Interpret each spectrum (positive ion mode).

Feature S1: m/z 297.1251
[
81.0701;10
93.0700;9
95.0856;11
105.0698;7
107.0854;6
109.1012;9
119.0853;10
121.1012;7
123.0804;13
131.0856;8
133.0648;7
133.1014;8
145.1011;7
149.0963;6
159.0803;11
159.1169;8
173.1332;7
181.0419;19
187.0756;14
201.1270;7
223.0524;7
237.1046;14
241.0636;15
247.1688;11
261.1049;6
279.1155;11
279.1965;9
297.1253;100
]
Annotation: Neutral losses: H2O to 279.1155, 2 H2O to 261.1049, C4H8 to 241.0636, C2H4O2 to 237.1046. Fragments with one fitting formula: 159.1169 C12H15+, 159.0803 C11H11O+, 149.0963 C10H13O+, 145.1011 C11H13+, 133.1014 C10H13+, 131.0856 C10H11+, 123.0804 C8H11O+, 121.1012 C9H13+, 119.0853 C9H11+, 109.1012 C8H13+, 107.0854 C8H11+, 105.0698 C8H9+, 95.0856 C7H11+, 93.0700 C7H9+, 81.0701 C6H9+. RT = 9.1 min

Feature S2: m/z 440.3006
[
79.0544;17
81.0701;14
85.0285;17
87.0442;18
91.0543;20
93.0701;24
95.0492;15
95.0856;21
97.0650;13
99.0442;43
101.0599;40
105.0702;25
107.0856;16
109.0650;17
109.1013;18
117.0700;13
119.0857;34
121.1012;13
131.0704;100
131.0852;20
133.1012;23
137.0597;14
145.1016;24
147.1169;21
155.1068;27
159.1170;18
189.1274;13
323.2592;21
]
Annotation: C24H42NO6+; most likely C24H38O6 as [M+NH4]+. No structure assigned. (p = 0.82). RT = 9.4 min.
Annotated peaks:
- 323.2592 C20H35O3+
- 189.1274 C13H17O+
- 159.1170 C12H15+
- 155.1068 C9H15O2+
- 147.1169 C11H15+
- 145.1016 C11H13+
- 137.0597 C8H9O2+
- 133.1012 C10H13+
- 131.0852 C10H11+
- 131.0704 C6H11O3+
- 121.1012 C9H13+
- 119.0857 C9H11+
- 117.0700 C9H9+
- 109.1013 C8H13+
- 109.0650 C7H9O+
- 107.0856 C8H11+
- 105.0702 C8H9+
- 101.0599 C5H9O2+
- 99.0442 C5H7O2+
- 97.0650 C6H9O+
- 95.0856 C7H11+
- 95.0492 C6H7O+
- 93.0701 C7H9+
- 91.0543 C7H7+
- 87.0442 C4H7O2+
- 85.0285 C4H5O2+
- 81.0701 C6H9+
- 79.0544 C6H7+

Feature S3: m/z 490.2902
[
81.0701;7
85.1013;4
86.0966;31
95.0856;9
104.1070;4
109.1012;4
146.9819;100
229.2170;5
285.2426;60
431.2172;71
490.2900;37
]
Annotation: A weak lead: LPC 14:0, C22H46NO7P, [M+Na]+. (p = 0.66). RT = 9.4 min.
Annotated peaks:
- 490.2900 C22H46NNaO7P+ (precursor)
- 431.2172 C19H37NaO7P+
- 285.2426 C17H33O3+
- 229.2170 C14H29O2+
- 146.9819 C2H5NaO4P+
- 109.1012 C8H13+
- 104.1070 C5H14NO+
- 95.0856 C7H11+
- 86.0966 C5H12N+
- 85.1013 C6H13+
- 81.0701 C6H9+

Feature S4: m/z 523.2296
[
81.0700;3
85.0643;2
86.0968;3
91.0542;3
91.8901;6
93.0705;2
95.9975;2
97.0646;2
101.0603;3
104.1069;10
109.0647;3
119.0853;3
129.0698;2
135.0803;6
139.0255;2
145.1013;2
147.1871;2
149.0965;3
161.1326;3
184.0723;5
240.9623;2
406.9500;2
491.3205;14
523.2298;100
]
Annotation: Fragments with one fitting formula: 161.1326 C12H17+, 149.0965 C10H13O+, 145.1013 C11H13+, 135.0803 C9H11O+, 129.0698 C10H9+, 119.0853 C9H11+, 109.0647 C7H9O+, 104.1069 C5H14NO+, 97.0646 C6H9O+, 91.0542 C7H7+, 86.0968 C5H12N+, 81.0700 C6H9+. Often a marker: 104.1069 (choline), 91.0542 (benzyl or tropylium); isomers are possible. RT = 9.0 min

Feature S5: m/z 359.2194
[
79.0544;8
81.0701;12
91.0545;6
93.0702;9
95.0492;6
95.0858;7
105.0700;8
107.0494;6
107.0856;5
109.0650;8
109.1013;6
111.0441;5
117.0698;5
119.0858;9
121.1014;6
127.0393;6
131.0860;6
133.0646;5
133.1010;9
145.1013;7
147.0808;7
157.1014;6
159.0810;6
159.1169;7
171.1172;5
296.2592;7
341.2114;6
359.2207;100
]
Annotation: Best ion formula, uncertain: C20H32NaO4+. (p = 0.69). RT = 9.4 min.
Annotated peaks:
- 359.2207 C20H32NaO4+ (precursor)
- 171.1172 C13H15+
- 159.1169 C12H15+
- 159.0810 C11H11O+
- 157.1014 C12H13+
- 147.0808 C10H11O+
- 145.1013 C11H13+
- 133.1010 C10H13+
- 133.0646 C9H9O+
- 131.0860 C10H11+
- 127.0393 C6H7O3+
- 121.1014 C9H13+
- 119.0858 C9H11+
- 117.0698 C9H9+
- 111.0441 C6H7O2+
- 109.1013 C8H13+
- 109.0650 C7H9O+
- 107.0856 C8H11+
- 107.0494 C7H7O+
- 105.0700 C8H9+
- 95.0858 C7H11+
- 95.0492 C6H7O+
- 93.0702 C7H9+
- 91.0545 C7H7+
- 81.0701 C6H9+
- 79.0544 C6H7+

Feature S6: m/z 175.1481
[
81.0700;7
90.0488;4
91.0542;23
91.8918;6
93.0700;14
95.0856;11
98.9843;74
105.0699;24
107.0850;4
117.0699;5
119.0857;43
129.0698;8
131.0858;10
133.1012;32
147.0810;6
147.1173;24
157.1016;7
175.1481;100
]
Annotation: Composition C13H19+; not identified further. Possibly formed in the source. (p = 0.98). RT = 9.2 min.
Annotated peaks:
- 175.1481 C13H19+ (precursor)
- 147.1173 C11H15+
- 133.1012 C10H13+
- 131.0858 C10H11+
- 119.0857 C9H11+
- 117.0699 C9H9+
- 107.0850 C8H11+
- 105.0699 C8H9+
- 95.0856 C7H11+
- 93.0700 C7H9+
- 91.0542 C7H7+
- 81.0700 C6H9+

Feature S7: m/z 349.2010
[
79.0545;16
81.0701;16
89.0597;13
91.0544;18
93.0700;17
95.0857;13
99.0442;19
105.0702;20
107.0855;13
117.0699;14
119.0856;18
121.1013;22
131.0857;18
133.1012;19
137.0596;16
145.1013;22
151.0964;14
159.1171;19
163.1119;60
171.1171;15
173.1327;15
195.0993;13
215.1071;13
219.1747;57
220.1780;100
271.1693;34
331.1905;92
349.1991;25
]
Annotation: C20H29O5+; most likely C20H28O5 as [M+H]+. No structure assigned. (p = 0.90). RT = 9.3 min.
Annotated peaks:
- 349.1991 C20H29O5+ (precursor)
- 331.1905 C20H27O4+
- 271.1693 C18H23O2+
- 219.1747 C15H23O+
- 215.1071 C14H15O2+
- 173.1327 C13H17+
- 171.1171 C13H15+
- 163.1119 C11H15O+
- 159.1171 C12H15+
- 151.0964 C6H15O4+
- 145.1013 C11H13+
- 137.0596 C8H9O2+
- 133.1012 C10H13+
- 131.0857 C10H11+
- 121.1013 C9H13+
- 119.0856 C9H11+
- 117.0699 C9H9+
- 107.0855 C8H11+
- 105.0702 C8H9+
- 99.0442 C5H7O2+
- 95.0857 C7H11+
- 93.0700 C7H9+
- 91.0544 C7H7+
- 81.0701 C6H9+
- 79.0545 C6H7+

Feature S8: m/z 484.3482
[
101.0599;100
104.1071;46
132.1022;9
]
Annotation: Fragments with one fitting formula: 132.1022 C6H14NO2+, 104.1071 C5H14NO+, 101.0599 C5H9O2+. Often a marker: 104.1071 (choline); isomers are possible. Formula candidates: C23H50NO9+ (91% of fragment height). RT = 8.8 min

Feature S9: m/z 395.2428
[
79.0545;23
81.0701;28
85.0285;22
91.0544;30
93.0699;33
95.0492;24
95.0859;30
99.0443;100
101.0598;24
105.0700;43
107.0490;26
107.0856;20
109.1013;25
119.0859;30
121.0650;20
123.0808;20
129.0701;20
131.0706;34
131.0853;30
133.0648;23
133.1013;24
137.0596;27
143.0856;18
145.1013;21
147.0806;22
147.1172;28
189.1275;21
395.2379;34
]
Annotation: C22H35O6+; most likely C22H34O6 as [M+H]+. No structure assigned. (p = 0.90). RT = 9.4 min.
Annotated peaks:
- 189.1275 C13H17O+
- 147.1172 C11H15+
- 147.0806 C10H11O+
- 145.1013 C11H13+
- 143.0856 C11H11+
- 137.0596 C8H9O2+
- 133.1013 C10H13+
- 133.0648 C9H9O+
- 131.0853 C10H11+
- 131.0706 C6H11O3+
- 129.0701 C10H9+
- 123.0808 C8H11O+
- 121.0650 C8H9O+
- 119.0859 C9H11+
- 109.1013 C8H13+
- 107.0856 C8H11+
- 107.0490 C7H7O+
- 105.0700 C8H9+
- 101.0598 C5H9O2+
- 99.0443 C5H7O2+
- 95.0859 C7H11+
- 95.0492 C6H7O+
- 93.0699 C7H9+
- 91.0544 C7H7+
- 85.0285 C4H5O2+
- 81.0701 C6H9+
- 79.0545 C6H7+

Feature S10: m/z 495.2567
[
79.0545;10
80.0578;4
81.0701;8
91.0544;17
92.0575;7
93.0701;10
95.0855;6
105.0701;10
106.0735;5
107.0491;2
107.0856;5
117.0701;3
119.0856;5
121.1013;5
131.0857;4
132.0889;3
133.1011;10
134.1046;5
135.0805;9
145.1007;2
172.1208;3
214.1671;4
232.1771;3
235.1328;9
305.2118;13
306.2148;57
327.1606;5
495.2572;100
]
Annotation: Best ion formula, uncertain: C24H40NaO9+. Another ion of the same compound would help confirm this. (p = 0.64). RT = 8.9 min.
Annotated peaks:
- 495.2572 C24H40NaO9+ (precursor)
- 305.2118 C19H29O3+
- 235.1328 C14H19O3+
- 145.1007 C11H13+
- 135.0805 C9H11O+
- 133.1011 C10H13+
- 131.0857 C10H11+
- 121.1013 C9H13+
- 119.0856 C9H11+
- 117.0701 C9H9+
- 107.0856 C8H11+
- 107.0491 C7H7O+
- 105.0701 C8H9+
- 95.0855 C7H11+
- 93.0701 C7H9+
- 91.0544 C7H7+
- 81.0701 C6H9+
- 79.0545 C6H7+

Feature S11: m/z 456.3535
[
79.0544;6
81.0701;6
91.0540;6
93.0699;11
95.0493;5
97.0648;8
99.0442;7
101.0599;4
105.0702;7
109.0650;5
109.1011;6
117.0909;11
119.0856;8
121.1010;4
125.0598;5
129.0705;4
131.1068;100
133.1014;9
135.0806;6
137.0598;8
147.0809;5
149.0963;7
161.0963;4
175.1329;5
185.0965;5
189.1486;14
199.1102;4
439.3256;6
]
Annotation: Best ion formula, uncertain: C22H50NO8+. This spectrum alone may not be enough to confirm it. (p = 0.66). RT = 8.4 min.
Annotated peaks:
- 189.1486 C10H21O3+
- 185.0965 C13H13O+
- 175.1329 C9H19O3+
- 161.0963 C11H13O+
- 149.0963 C10H13O+
- 147.0809 C10H11O+
- 137.0598 C8H9O2+
- 135.0806 C9H11O+
- 133.1014 C10H13+
- 131.1068 C7H15O2+
- 129.0705 C10H9+
- 125.0598 C7H9O2+
- 121.1010 C9H13+
- 119.0856 C9H11+
- 117.0909 C6H13O2+
- 109.1011 C8H13+
- 109.0650 C7H9O+
- 105.0702 C8H9+
- 101.0599 C5H9O2+
- 99.0442 C5H7O2+
- 97.0648 C6H9O+
- 95.0493 C6H7O+
- 93.0699 C7H9+
- 91.0540 C7H7+
- 81.0701 C6H9+
- 79.0544 C6H7+

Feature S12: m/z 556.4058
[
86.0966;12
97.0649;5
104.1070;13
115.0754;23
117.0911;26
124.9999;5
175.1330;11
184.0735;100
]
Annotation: Fragments with one fitting formula: 117.0911 C6H13O2+, 115.0754 C6H11O2+, 104.1070 C5H14NO+, 97.0649 C6H9O+, 86.0966 C5H12N+. RT = 8.5 min

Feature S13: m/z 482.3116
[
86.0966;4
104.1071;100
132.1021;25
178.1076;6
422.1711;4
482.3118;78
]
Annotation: Best ion formula, uncertain: C26H44NO7+. This scan alone may not settle the call. (p = 0.87). RT = 8.4 min.
Annotated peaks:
- 482.3118 C26H44NO7+ (precursor)
- 178.1076 C7H16NO4+
- 132.1021 C6H14NO2+
- 104.1071 C5H14NO+
- 86.0966 C5H12N+

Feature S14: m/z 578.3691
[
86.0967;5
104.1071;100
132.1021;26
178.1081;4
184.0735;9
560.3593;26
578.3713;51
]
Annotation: Best ion formula, uncertain: C32H52NO8+. (p = 0.52). RT = 8.8 min.
Annotated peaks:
- 578.3713 C32H52NO8+ (precursor)
- 560.3593 C32H50NO7+
- 178.1081 C7H16NO4+
- 132.1021 C6H14NO2+
- 104.1071 C5H14NO+
- 86.0967 C5H12N+

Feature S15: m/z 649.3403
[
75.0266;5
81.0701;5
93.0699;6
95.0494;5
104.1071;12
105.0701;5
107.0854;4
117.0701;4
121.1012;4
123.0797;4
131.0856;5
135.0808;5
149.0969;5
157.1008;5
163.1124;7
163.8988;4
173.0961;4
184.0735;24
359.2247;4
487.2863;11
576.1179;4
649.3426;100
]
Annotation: Fragments with one fitting formula: 163.1124 C11H15O+, 135.0808 C9H11O+, 131.0856 C10H11+, 121.1012 C9H13+, 117.0701 C9H9+, 107.0854 C8H11+, 105.0701 C8H9+, 104.1071 C5H14NO+, 95.0494 C6H7O+, 93.0699 C7H9+, 81.0701 C6H9+. Often a marker: 104.1071 (choline); isomers are possible. RT = 9.3 min

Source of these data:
Source given for the study: Ocean Environmental Samples
Mass spectrometer: Q Exactive
Run details: method: Q Exactive
Study: 220420 EcoHABMBARI0421 EnvMetabOrbi
